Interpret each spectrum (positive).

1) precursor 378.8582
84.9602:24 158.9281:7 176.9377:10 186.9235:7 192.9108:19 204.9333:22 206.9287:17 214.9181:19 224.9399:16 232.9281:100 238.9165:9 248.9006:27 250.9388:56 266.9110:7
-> Likely inorganic or metal-containing ion. (p = 0.80). RT 13.3 min.

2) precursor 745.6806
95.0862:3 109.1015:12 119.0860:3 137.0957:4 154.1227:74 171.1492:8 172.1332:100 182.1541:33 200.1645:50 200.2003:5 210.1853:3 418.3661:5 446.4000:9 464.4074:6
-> Fragments with one fitting formula: 109.1015 C8H13+. Tentative formulas, best first: C47H89N2O4+ (84% of fragment height). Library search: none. RT 12.8 min.

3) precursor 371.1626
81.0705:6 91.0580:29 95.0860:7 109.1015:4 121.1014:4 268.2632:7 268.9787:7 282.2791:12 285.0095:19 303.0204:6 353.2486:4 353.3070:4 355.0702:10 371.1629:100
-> Fragments with one fitting formula: 121.1014 C9H13+, 109.1015 C8H13+, 95.0860 C7H11+, 81.0705 C6H9+. No formula scored well. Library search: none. RT 10.3 min.

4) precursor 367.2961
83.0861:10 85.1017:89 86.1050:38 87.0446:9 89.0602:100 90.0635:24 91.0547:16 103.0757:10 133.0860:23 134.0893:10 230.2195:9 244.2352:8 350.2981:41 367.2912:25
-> Fragments with one fitting formula: 133.0860 C6H13O3+, 103.0757 C5H11O2+, 91.0547 C7H7+, 89.0602 C4H9O2+, 87.0446 C4H7O2+, 85.1017 C6H13+, 83.0861 C6H11+. Commonly read as 133.0860 (polyethylene glycol unit), 91.0547 (benzyl or tropylium), 89.0602 (polyethylene glycol unit), though other structures fit. No formula scored well. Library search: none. RT 10.5 min.

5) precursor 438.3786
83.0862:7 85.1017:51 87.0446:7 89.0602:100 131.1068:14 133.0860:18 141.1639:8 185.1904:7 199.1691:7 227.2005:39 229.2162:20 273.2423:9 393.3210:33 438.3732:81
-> Mass differences fit C2H7N to 393.3210. Fragments with one fitting formula: 141.1639 C10H21+, 133.0860 C6H13O3+, 131.1068 C7H15O2+, 89.0602 C4H9O2+, 87.0446 C4H7O2+, 85.1017 C6H13+, 83.0862 C6H11+. Commonly read as 133.0860 (polyethylene glycol unit), 89.0602 (polyethylene glycol unit), though other structures fit. No formula scored well. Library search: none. RT 10.4 min.

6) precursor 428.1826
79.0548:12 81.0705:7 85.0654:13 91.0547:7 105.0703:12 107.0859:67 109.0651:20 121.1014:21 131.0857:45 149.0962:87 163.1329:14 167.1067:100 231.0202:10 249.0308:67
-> Fragments with one fitting formula: 163.1329 C8H19O3+, 149.0962 C10H13O+, 131.0857 C10H11+, 121.1014 C9H13+, 109.0651 C7H9O+, 107.0859 C8H11+, 105.0703 C8H9+, 91.0547 C7H7+, 85.0654 C5H9O+, 81.0705 C6H9+, 79.0548 C6H7+. No formula scored well. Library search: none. RT 10.1 min.

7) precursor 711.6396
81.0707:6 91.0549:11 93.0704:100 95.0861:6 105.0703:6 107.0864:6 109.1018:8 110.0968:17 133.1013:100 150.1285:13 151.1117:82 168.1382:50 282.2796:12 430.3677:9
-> Tentative formulas, best first: C46H83N2O3+ (82% of fragment height). The first would be C46H82N2O3 as [M+H]+. Under C46H83N2O3+: main product ions: 282.2796 C18H36NO+, 168.1382 C10H18NO+, 151.1117 C10H15O+, 150.1285 C10H16N+, 133.1013 C10H13+, 110.0968 C7H12N+, 109.1018 C8H13+, 107.0864 C8H11+, 105.0703 C8H9+, 95.0861 C7H11+, 93.0704 C7H9+, 91.0549 C7H7+, 81.0707 C6H9+. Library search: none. RT 12.0 min.

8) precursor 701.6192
105.0703:36[C8H9+] 117.0702:21[C9H9+] 131.0859:35[C10H11+] 138.1278:49[C9H16N+] 139.1121:15[C9H15O+] 145.1013:11[C11H13+] 154.1231:9[C9H16NO+] 156.1384:76[C9H18NO+] 355.2992:14 367.2997:8[C26H39O+] 384.3263:100[C26H42NO+] 401.3533:62[C26H45N2O+] 420.3848:8[C27H50NO2+] 665.5983:43[C44H77N2O2+]
-> Tentative composition C44H81N2O4+. (p = 0.67). RT 12.8 min.
Chance of each structure for C44H80N2O4 [M+H]+: CCCCCCC(O)CCCCCCCCCCC(=O)NCc1cccc(CNC(=O)CCCCCCCCCCC(O)CCCCCC)c1: 53%; none of these: 47%

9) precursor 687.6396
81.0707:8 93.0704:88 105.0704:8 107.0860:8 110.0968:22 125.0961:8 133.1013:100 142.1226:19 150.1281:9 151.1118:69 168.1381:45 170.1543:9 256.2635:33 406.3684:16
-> Tentative formulas, best first: C44H83N2O3+ (89% of fragment height). The first would be C44H82N2O3 as [M+H]+. Under C44H83N2O3+: peaks explained: 406.3684 C26H48NO2+, 256.2635 C16H34NO+, 170.1543 C10H20NO+, 168.1381 C10H18NO+, 151.1118 C10H15O+, 150.1281 C10H16N+, 142.1226 C8H16NO+, 133.1013 C10H13+, 125.0961 C8H13O+, 110.0968 C7H12N+, 107.0860 C8H11+, 105.0704 C8H9+, 93.0704 C7H9+, 81.0707 C6H9+. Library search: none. RT 12.0 min.

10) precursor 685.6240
95.0859:6[C7H11+] 105.0703:89[C8H9+] 117.0702:16[C9H9+] 122.0969:11[C8H12N+] 125.0962:5[C8H13O+] 131.0855:17[C10H11+] 140.1071:19[C8H14NO+] 145.1014:6[C11H13+] 355.2979:6[C20H39N2O3+] 384.3259:56 386.3415:100 401.3530:31[C26H45N2O+] 403.3684:21[C26H47N2O+] 667.6141:15[C44H79N2O2+]
-> Ion C44H81N2O3+, likely [M+H]+ of C44H80N2O3; structure open. (p = 0.81). RT 12.7 min.
Chance of each structure for C44H80N2O3 [M+H]+: CCCCCCCCCCCCCCCCCC(=O)NCc1cccc(CNC(=O)CCCCCCCCCCC(O)CCCCCC)c1: 30%; none of these: 70%

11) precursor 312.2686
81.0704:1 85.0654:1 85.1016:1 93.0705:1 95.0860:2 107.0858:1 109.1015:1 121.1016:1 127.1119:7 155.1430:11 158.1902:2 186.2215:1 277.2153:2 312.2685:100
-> Fragments with one fitting formula: 121.1016 C9H13+, 109.1015 C8H13+, 107.0858 C8H11+, 95.0860 C7H11+, 93.0705 C7H9+, 85.1016 C6H13+, 85.0654 C5H9O+, 81.0704 C6H9+. No formula scored well. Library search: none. RT 9.7 min.

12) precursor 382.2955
81.0705:15[C6H9+] 91.0548:100[C7H7+] 95.0861:22[C7H11+] 107.0859:10[C8H11+] 109.1015:20[C8H13+] 121.1014:12[C9H13+] 136.1122:16 154.1227:43[C9H16NO+] 172.1333:32[C9H18NO2+] 254.2478:11[C16H32NO+] 263.1640:12 329.2471:14 346.3106:33 347.2581:33[C22H35O3+]
-> Tentative composition C22H40NO4+. (p = 0.65). RT 9.7 min.

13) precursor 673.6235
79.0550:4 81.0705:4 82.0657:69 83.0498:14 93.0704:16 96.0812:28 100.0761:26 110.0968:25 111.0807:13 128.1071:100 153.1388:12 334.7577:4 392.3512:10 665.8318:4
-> Tentative formulas, best first: C43H81N2O3+ (80% of fragment height). The first would be C43H80N2O3 as [M+H]+. Under C43H81N2O3+: assigned ions: 153.1388 C9H17N2+, 128.1071 C7H14NO+, 111.0807 C7H11O+, 110.0968 C7H12N+, 100.0761 C5H10NO+, 96.0812 C6H10N+, 93.0704 C7H9+, 83.0498 C5H7O+, 82.0657 C5H8N+, 81.0705 C6H9+. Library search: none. RT 12.3 min.

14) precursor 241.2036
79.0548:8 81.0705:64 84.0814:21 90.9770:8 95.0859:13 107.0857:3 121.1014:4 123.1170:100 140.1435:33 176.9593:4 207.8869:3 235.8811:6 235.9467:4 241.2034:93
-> Fragments with one fitting formula: 140.1435 C9H18N+, 84.0814 C5H10N+. Commonly read as 84.0814 (lysine or pipecolate immonium), though other structures fit. No formula scored well. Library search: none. RT 13.2 min.

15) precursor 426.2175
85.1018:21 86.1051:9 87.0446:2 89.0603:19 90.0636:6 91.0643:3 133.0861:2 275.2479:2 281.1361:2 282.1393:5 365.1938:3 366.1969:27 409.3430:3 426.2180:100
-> Mass differences fit C2H4O2 to 366.1969. Fragments with one fitting formula: 133.0861 C6H13O3+, 89.0603 C4H9O2+, 87.0446 C4H7O2+, 85.1018 C6H13+. Commonly read as 89.0603 (polyethylene glycol unit), though other structures fit. Tentative formulas, best first: C27H28N3O2+ (56% of fragment height). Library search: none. RT 10.6 min.

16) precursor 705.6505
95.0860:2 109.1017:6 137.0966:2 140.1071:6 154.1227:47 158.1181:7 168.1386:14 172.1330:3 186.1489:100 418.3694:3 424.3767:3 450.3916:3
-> Tentative formulas, best first: C44H85N2O4+ (84% of fragment height). Under C44H85N2O4+: peaks explained: 186.1489 C10H20NO2+, 168.1386 C10H18NO+, 158.1181 C8H16NO2+, 154.1227 C9H16NO+, 140.1071 C8H14NO+, 109.1017 C8H13+. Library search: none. RT 12.7 min.

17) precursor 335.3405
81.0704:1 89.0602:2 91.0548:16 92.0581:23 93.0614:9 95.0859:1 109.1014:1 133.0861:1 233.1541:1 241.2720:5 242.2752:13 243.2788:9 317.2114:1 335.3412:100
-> Fragments with one fitting formula: 91.0548 C7H7+, 89.0602 C4H9O2+. Commonly read as 91.0548 (benzyl or tropylium), though other structures fit. No formula scored well. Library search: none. RT 10.5 min.

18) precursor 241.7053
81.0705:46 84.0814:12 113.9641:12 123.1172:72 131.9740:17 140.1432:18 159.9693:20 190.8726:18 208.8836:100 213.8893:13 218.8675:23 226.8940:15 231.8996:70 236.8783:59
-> Likely inorganic or metal-containing ion. (p = 0.80). RT 13.2 min.

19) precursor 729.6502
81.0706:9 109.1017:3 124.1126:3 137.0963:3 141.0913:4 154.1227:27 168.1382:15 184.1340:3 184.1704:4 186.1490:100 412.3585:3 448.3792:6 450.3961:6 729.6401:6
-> Tentative formulas, best first: C46H85N2O4+ (97% of fragment height). Under C46H85N2O4+: main product ions: 450.3961 C28H52NO3+, 448.3792 C28H50NO3+, 186.1490 C10H20NO2+, 184.1704 C11H22NO+, 168.1382 C10H18NO+, 154.1227 C9H16NO+, 141.0913 C8H13O2+, 81.0706 C6H9+. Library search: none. RT 12.7 min.

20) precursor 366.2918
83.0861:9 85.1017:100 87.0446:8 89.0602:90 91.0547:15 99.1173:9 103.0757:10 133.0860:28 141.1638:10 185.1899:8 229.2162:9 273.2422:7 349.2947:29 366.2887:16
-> The ion is C23H41ClN+. A better scan would help confirm this. Much of the strong signal is not assigned to this ion. RT 10.5 min.

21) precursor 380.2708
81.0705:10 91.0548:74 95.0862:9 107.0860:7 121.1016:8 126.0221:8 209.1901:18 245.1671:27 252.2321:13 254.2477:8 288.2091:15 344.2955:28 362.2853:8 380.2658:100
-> Mass differences fit HCl to 344.2955. Fragments with one fitting formula: 121.1016 C9H13+, 107.0860 C8H11+, 95.0862 C7H11+, 91.0548 C7H7+, 81.0705 C6H9+. Commonly read as 91.0548 (benzyl or tropylium), though other structures fit. No formula scored well. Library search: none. RT 9.7 min.

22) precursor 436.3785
81.0704:6[C6H9+] 89.0603:4 95.0860:20[C7H11+] 97.1017:5[C7H13+] 109.1016:19[C8H13+] 112.1123:7[C7H14N+] 119.0858:4 137.0962:7[C9H13O+] 140.1070:9[C8H14NO+] 154.1226:92[C9H16NO+] 154.1582:6 171.1492:4 172.1332:100[C9H18NO2+] 172.1694:45[C10H22NO+]
-> Ion C27H50NO3+, likely [M+H]+ of C27H49NO3; structure open. (p = 0.90). RT 11.7 min.

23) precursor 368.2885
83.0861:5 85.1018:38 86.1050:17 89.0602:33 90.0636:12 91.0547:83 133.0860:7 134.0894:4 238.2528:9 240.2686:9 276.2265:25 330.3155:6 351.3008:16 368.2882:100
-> Fragments with one fitting formula: 133.0860 C6H13O3+, 91.0547 C7H7+, 89.0602 C4H9O2+, 85.1018 C6H13+, 83.0861 C6H11+. Commonly read as 91.0547 (benzyl or tropylium), 89.0602 (polyethylene glycol unit), though other structures fit. No formula scored well. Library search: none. RT 10.5 min.

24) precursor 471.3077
81.0705:5[C6H9+] 85.1018:6[C6H13+] 89.0604:11[C4H9O2+] 90.0637:4 93.0704:4[C7H9+] 95.0861:3 98.9847:8[H4O4P+] 107.0861:4 109.1017:4[C8H13+] 121.1015:4[C9H13+] 131.1068:100[C7H15O2+] 229.0836:48[C7H18O6P+] 403.2422:4 471.3134:4[C22H48O8P+ (precursor)]
-> Ion C22H48O8P+, likely [M+H]+ of C22H47O8P; structure open. (p = 0.89). RT 10.6 min.

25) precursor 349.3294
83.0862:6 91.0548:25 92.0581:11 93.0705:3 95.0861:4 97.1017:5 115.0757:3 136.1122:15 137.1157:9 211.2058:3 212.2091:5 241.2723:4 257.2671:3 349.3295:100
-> The ion is C23H42NO+. The selected precursor is its M+1 isotope peak. (p = 0.96). RT 9.8 min.

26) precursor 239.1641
93.0704:3 95.0496:89[C6H7O+] 105.0338:4[C7H5O+] 105.0702:4 109.1016:8[C8H13+] 113.0600:100[C6H9O2+] 119.0857:9[C9H11+] 121.1014:22[C9H13+] 143.0856:4 145.1012:11[C11H13+] 159.1169:6[C12H15+] 161.1325:4 185.1326:8[C14H17+] 203.1431:5[C14H19O+]
-> The ion is C14H23O3+. A better scan would help confirm this. (p = 0.98). RT 10.9 min.

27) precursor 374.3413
91.0547:4 121.0650:3 127.1119:4[C8H15O+] 149.0836:3 162.0914:2 164.1070:100[C10H14NO+] 190.0862:7 282.2790:2 346.2375:12 374.3416:11[C25H44NO+ (precursor)]
-> Ion C25H44NO+, likely [M+H]+ of C25H43NO; structure open. (p = 0.77). RT 10.1 min.

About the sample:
Source given for the study: environmental samples
MS platform: Q Exactive
Preparation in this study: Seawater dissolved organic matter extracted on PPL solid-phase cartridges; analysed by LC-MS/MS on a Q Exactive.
Setting: coastal survey (MBHUI)
Material: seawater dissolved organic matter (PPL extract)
Extract: PPL solid phase extraction
Title: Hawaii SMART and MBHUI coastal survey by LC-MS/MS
Keywords: DOM, Hawaii, Non-targeted LC-MS/MS
Accession: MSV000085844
